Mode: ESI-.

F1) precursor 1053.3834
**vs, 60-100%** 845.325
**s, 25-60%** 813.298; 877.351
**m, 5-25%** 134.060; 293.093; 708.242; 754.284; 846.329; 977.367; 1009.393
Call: Mass differences fit CO2 to 1009.393, C6H8O6 to 877.351. Formula: undetermined. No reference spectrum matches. Collision energy 27.5.

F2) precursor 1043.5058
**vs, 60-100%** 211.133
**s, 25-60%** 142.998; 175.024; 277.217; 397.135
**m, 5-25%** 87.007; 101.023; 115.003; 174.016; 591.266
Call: Ion formula probably C51H79O22-. Collision energy 27.5.
Annotated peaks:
591.266: C27H43O14-
397.135: C15H25O12-
277.217: C18H29O2-
211.133: C12H19O3-
175.024: C6H7O6-

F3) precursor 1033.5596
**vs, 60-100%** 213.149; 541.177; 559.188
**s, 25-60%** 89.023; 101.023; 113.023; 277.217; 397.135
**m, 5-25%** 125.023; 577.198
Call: Ion C51H85O21-, likely [M-H]- of C51H86O21; structure open. Collision energy 27.5.

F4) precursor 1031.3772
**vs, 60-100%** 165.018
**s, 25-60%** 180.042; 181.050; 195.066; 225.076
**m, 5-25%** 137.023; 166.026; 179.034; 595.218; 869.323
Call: Ion C50H63O23-, likely [M-H]- of C50H64O23; structure open. Collision energy 27.5.
Annotated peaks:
869.323: C44H53O18-
595.218: C32H35O11-
225.076: C11H13O5-
195.066: C10H11O4-
180.042: C9H8O4-•
179.034: C9H7O4-

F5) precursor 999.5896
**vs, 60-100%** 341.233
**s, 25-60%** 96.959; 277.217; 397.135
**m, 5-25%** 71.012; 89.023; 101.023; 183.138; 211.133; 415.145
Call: Ion formula probably C52H87O18-. Collision energy 27.5.
Annotated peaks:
415.145: C15H27O13-
397.135: C15H25O12-
341.233: C19H33O5-
277.217: C18H29O2-
211.133: C12H19O3-
183.138: C11H19O2-

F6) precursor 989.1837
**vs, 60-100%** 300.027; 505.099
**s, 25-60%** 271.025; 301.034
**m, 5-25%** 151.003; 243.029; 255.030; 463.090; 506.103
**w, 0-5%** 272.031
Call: Ion C43H41O27-, likely [M+CH3COO]- of C41H38O25; structure open. Collision energy 27.5.
Annotated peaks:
505.099: C23H21O13-
463.090: C21H19O12-
300.027: C15H8O7-•
243.029: C13H7O5-

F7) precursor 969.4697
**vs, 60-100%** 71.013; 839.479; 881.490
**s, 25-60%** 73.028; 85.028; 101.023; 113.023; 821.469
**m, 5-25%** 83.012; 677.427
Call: Formula: undetermined. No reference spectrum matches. Collision energy 27.5.

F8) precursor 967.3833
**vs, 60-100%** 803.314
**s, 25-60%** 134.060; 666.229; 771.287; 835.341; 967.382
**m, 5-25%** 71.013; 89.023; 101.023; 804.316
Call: Mass differences fit C5H8O4 to 835.341. Formula: undetermined. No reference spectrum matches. Collision energy 27.5.

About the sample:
Source given for the study: Hemerocallis fulva
MS platform: Q Exactive
Data set: Reference metabolome of Hemerocallis fulva, several tissues, redundant spectra removed
